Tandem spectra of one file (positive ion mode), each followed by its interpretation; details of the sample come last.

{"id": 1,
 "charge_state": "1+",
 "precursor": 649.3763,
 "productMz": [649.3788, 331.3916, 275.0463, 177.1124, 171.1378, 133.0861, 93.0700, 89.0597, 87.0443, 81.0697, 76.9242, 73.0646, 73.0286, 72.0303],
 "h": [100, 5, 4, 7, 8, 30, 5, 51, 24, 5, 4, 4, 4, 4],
 "annotation": ["C30H58NaO13+ precursor", "", "", "C8H17O4+", "C10H19O2+", "", "C7H9+", "C4H9O2+", "C4H7O2+", "C6H9+", "", "C4H9O+", "C3H5O2+", ""]}
Interpretation: C30H58NaO13+; most likely C30H58O13 as [M+Na]+. No structure assigned. This ion alone may not settle the call. RT 295 s.

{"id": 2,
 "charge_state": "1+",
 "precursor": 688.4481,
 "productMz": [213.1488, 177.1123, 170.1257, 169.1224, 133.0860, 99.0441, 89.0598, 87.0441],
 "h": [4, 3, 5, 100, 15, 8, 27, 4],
 "annotation": ["C12H21O3+", "", "", "C10H17O2+", "", "C5H7O2+", "C4H9O2+", ""]}
Interpretation: Tentative composition C32H66NO14+. RT 295 s.

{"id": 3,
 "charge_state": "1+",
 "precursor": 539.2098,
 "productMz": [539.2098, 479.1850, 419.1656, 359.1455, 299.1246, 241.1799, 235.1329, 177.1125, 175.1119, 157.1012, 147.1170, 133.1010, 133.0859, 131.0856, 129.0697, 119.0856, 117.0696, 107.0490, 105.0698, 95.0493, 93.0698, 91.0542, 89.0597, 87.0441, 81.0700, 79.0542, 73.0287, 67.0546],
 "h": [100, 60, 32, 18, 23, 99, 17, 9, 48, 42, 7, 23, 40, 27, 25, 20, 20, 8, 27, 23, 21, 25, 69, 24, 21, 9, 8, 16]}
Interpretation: Losses from the precursor: C6H12O6 to 359.1455. Low-mass fragments fit 157.1012 C12H13+, 147.1170 C11H15+, 131.0856 C10H11+, 129.0697 C10H9+, 119.0856 C9H11+, 117.0696 C9H9+, 105.0698 C8H9+, 93.0698 C7H9+, 91.0542 C7H7+, 89.0597 C4H9O2+, 87.0441 C4H7O2+, 81.0700 C6H9+, 79.0542 C6H7+, 73.0287 C3H5O2+, 67.0546 C5H7+. Tentative formulas, best first: C21H35N2O14+ (100% of fragment height). RT 296 s.

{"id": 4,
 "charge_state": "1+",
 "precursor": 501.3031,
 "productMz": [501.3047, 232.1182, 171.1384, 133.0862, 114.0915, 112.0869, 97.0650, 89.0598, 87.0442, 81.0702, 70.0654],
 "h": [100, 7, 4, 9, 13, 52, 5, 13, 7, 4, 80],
 "annotation": ["C22H41N6O7+ precursor", "", "C10H19O2+", "", "", "C5H10N3+", "C6H9O+", "C4H9O2+", "C4H7O2+", "C6H9+", "C4H8N+"]}
Interpretation: Tentative composition C22H41N6O7+. This spectrum alone may not be enough to confirm it. RT 296 s.

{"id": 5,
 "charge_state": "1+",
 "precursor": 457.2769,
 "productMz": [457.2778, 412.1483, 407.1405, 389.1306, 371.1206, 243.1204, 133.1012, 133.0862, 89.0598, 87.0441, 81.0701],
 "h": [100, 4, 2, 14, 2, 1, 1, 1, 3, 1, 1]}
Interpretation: Tentative composition C22H42NaO8+. This ion alone may not settle the call. RT 297 s.

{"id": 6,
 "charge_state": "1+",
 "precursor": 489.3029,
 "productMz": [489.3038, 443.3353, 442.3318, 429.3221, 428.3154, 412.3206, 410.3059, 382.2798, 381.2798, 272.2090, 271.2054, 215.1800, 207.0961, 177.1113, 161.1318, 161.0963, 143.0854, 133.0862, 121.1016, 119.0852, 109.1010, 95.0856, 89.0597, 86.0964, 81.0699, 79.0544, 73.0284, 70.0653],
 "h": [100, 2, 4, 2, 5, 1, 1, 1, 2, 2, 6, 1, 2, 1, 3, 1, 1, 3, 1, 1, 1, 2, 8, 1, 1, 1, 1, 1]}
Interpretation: Low-mass fragments fit 161.1318 C12H17+, 143.0854 C11H11+, 121.1016 C9H13+, 119.0852 C9H11+, 109.1010 C8H13+, 95.0856 C7H11+, 89.0597 C4H9O2+, 86.0964 C5H12N+, 81.0699 C6H9+, 79.0544 C6H7+, 73.0284 C3H5O2+, 70.0653 C4H8N+. RT 297 s.

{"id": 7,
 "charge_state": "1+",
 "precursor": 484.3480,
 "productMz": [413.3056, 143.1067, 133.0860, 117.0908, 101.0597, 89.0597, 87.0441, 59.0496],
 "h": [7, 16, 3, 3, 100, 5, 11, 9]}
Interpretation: Tentative formulas, best first: C23H50NO9+ (85% of fragment height). The first would be C23H46O9 as [M+NH4]+. If C23H50NO9+: fragment formulas: 143.1067 C8H15O2+, 101.0597 C5H9O2+, 89.0597 C4H9O2+, 87.0441 C4H7O2+, 59.0496 C3H7O+. RT 297 s.

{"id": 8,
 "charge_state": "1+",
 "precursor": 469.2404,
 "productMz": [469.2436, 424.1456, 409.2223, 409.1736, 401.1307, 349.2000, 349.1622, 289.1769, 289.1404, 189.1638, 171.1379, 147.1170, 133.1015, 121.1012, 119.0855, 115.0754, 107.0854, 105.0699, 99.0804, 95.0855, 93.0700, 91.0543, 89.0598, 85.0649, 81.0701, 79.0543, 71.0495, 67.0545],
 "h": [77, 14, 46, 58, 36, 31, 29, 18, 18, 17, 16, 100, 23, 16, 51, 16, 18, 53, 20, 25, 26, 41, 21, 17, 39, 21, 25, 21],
 "annotation": ["C22H38NaO9+ precursor", "", "C22H33O7+ (loss of H5NaO2)", "", "", "", "", "C16H26NaO3+", "C15H22NaO4+", "C14H21+", "C10H19O2+", "C11H15+", "", "C9H13+", "C9H11+", "C6H11O2+", "C8H11+", "C8H9+", "C6H11O+", "C7H11+", "C7H9+", "C7H7+", "C4H9O2+", "C5H9O+", "C6H9+", "C6H7+", "C4H7O+", "C5H7+"]}
Interpretation: Tentative composition C22H38NaO9+. This spectrum alone may not be enough to confirm it. RT 297 s.

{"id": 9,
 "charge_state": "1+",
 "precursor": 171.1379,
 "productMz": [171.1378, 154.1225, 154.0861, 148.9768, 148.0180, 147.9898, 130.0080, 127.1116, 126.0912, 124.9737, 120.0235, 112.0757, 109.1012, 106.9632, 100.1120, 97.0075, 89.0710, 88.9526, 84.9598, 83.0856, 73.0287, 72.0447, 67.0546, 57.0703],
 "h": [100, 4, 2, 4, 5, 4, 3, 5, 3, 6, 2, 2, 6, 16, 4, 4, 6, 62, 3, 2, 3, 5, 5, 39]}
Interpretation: Composition C10H19O2+; not identified further. RT 298 s.

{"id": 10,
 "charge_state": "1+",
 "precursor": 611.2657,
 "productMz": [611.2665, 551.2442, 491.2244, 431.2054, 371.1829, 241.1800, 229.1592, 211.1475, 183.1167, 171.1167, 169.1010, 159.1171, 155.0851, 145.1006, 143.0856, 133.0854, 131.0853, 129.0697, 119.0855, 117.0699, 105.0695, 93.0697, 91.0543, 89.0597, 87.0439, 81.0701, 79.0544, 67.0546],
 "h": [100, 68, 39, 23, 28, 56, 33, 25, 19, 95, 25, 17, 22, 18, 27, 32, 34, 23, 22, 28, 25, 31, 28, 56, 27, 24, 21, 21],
 "annotation": ["C28H44NaO13+ precursor", "C26H40NaO11+ (loss of C2H4O2)", "", "C22H32NaO7+", "C20H28NaO5+", "C14H25O3+", "C16H21O+", "C16H19+", "C14H15+", "C13H15+", "C13H13+", "C12H15+", "C12H11+", "C11H13+", "C11H11+", "", "C10H11+", "C10H9+", "C9H11+", "C9H9+", "C8H9+", "C7H9+", "C7H7+", "C4H9O2+", "C4H7O2+", "C6H9+", "C6H7+", "C5H7+"]}
Interpretation: Tentative composition C28H44NaO13+. RT 300 s.

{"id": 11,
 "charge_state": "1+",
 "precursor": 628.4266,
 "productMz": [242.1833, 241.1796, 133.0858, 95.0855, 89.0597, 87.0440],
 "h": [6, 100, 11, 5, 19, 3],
 "annotation": ["", "C14H25O3+", "", "C7H11+", "C4H9O2+", ""]}
Interpretation: C30H62NO12+; most likely C30H58O12 as [M+NH4]+. No structure assigned. RT 300 s.

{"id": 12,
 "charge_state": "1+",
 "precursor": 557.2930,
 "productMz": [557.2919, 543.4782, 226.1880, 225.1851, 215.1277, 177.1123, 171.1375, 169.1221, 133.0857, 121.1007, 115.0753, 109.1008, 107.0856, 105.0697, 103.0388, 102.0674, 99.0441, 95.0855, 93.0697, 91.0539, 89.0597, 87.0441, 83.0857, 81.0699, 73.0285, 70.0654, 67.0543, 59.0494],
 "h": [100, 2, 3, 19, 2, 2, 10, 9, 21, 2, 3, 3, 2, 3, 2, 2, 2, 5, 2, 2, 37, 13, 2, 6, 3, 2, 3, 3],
 "annotation": ["C26H46NaO11+ precursor", "", "", "C14H25O2+", "C11H19O4+", "C8H17O4+", "C10H19O2+", "C10H17O2+", "", "C9H13+", "C6H11O2+", "C8H13+", "C8H11+", "C8H9+", "C4H7O3+", "", "C5H7O2+", "C7H11+", "C7H9+", "C7H7+", "C4H9O2+", "C4H7O2+", "C6H11+", "C6H9+", "C3H5O2+", "", "C5H7+", "C3H7O+"]}
Interpretation: Tentative composition C26H46NaO11+. This ion alone may not settle the call. RT 301 s.

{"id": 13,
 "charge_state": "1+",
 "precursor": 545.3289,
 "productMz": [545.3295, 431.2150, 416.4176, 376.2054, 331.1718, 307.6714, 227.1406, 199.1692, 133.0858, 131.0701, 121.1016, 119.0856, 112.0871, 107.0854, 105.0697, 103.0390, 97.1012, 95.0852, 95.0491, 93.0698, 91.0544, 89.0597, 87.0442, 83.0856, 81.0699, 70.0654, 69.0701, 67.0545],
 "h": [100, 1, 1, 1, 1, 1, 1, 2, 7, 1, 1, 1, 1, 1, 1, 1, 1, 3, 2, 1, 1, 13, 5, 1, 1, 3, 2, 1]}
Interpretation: Low-mass fragments fit 121.1016 C9H13+, 119.0856 C9H11+, 107.0854 C8H11+, 105.0697 C8H9+, 103.0390 C4H7O3+, 97.1012 C7H13+, 95.0852 C7H11+, 93.0698 C7H9+, 91.0544 C7H7+, 89.0597 C4H9O2+, 87.0442 C4H7O2+, 83.0856 C6H11+, 81.0699 C6H9+, 70.0654 C4H8N+, 69.0701 C5H9+, 67.0545 C5H7+. RT 302 s.

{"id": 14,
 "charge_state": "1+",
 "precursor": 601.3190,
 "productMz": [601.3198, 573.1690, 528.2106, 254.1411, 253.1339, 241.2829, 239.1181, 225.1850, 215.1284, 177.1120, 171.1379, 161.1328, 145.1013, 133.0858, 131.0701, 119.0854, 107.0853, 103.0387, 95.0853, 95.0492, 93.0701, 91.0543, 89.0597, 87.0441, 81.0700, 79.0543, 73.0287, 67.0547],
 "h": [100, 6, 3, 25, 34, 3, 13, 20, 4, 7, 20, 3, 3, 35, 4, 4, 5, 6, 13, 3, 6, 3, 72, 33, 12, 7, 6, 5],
 "annotation": ["C28H50NaO12+ precursor", "", "", "", "", "", "", "C14H25O2+", "C11H19O4+", "C8H17O4+", "C10H19O2+", "C12H17+", "C11H13+", "", "C6H11O3+", "C9H11+", "C8H11+", "C4H7O3+", "C7H11+", "C6H7O+", "C7H9+", "C7H7+", "C4H9O2+", "C4H7O2+", "C6H9+", "C6H7+", "C3H5O2+", "C5H7+"]}
Interpretation: Tentative composition C28H50NaO12+. This ion alone may not settle the call. RT 302 s.

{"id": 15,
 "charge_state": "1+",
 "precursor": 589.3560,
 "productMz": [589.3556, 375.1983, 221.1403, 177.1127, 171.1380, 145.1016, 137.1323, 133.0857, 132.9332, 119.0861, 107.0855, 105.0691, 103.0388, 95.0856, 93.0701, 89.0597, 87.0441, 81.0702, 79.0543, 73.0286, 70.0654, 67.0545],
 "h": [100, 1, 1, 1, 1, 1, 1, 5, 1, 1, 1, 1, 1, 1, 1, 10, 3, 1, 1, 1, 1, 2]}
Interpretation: Low-mass fragments fit 145.1016 C11H13+, 137.1323 C10H17+, 119.0861 C9H11+, 107.0855 C8H11+, 105.0691 C8H9+, 103.0388 C4H7O3+, 95.0856 C7H11+, 93.0701 C7H9+, 89.0597 C4H9O2+, 87.0441 C4H7O2+, 81.0702 C6H9+, 79.0543 C6H7+, 73.0286 C3H5O2+, 70.0654 C4H8N+, 67.0545 C5H7+. RT 302 s.

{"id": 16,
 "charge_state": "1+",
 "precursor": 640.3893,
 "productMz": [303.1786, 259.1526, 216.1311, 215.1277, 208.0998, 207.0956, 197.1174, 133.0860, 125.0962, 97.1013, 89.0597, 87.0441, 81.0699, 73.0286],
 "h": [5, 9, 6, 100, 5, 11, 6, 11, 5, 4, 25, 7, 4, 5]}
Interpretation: Low-mass fragments fit 89.0597 C4H9O2+, 87.0441 C4H7O2+. RT 303 s.

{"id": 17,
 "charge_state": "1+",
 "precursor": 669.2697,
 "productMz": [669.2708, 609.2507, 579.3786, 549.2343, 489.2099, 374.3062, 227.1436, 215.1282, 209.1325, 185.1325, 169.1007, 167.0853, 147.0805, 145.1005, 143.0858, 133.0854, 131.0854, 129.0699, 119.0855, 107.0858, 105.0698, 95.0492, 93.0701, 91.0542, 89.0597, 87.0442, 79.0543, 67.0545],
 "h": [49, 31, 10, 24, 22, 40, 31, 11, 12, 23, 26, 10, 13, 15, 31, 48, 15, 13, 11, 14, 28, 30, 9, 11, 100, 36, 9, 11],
 "annotation": ["C30H46NaO15+ precursor", "C28H42NaO13+ (loss of C2H4O2)", "", "C28H37O11+", "C24H34NaO9+", "", "C16H19O+", "C11H19O4+", "C16H17+", "C14H17+", "C13H13+", "C13H11+", "C10H11O+", "C11H13+", "C11H11+", "", "C10H11+", "C10H9+", "C9H11+", "C8H11+", "C8H9+", "C6H7O+", "C7H9+", "C7H7+", "C4H9O2+", "C4H7O2+", "C6H7+", "C5H7+"]}
Interpretation: Tentative composition C30H46NaO15+. This ion alone may not settle the call. RT 303 s.

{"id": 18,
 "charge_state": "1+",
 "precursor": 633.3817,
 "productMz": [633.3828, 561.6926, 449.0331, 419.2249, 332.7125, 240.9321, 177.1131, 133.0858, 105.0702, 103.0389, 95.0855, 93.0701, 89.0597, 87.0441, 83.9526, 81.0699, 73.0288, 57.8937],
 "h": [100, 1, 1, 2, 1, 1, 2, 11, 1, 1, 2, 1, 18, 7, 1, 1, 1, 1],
 "annotation": ["C30H58NaO12+ precursor", "", "", "", "", "", "C8H17O4+", "", "C8H9+", "C4H7O3+", "C7H11+", "C7H9+", "C4H9O2+", "C4H7O2+", "", "C6H9+", "C3H5O2+", ""]}
Interpretation: C30H58NaO12+; most likely C30H58O12 as [M+Na]+. No structure assigned. This ion alone may not settle the call. RT 304 s.

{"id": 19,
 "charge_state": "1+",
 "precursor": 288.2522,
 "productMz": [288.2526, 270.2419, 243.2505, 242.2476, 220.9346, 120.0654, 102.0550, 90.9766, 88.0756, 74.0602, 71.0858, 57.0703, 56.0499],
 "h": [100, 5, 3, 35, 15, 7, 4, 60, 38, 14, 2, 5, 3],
 "annotation": ["C16H34NO3+ precursor", "C16H32NO2+ (loss of H2O)", "", "C15H32NO+ (loss of CH2O2)", "", "C4H10NO3+", "C4H8NO2+", "", "C4H10NO+", "C3H8NO+", "", "C4H9+", "C3H6N+"]}
Interpretation: Composition C16H34NO3+; not identified further. RT 304 s.

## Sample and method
Sample origin: Homo sapiens
Mass spectrometer: Q Exactive
Study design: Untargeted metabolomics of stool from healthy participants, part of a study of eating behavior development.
Extract: ethanol-water (9:1)
Method: C18 RP-UHPLC, Q Exactive, positive mode
Clinical group: healthy
Material: stool
Dataset: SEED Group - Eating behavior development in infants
Tags: Metabolomics
Accession: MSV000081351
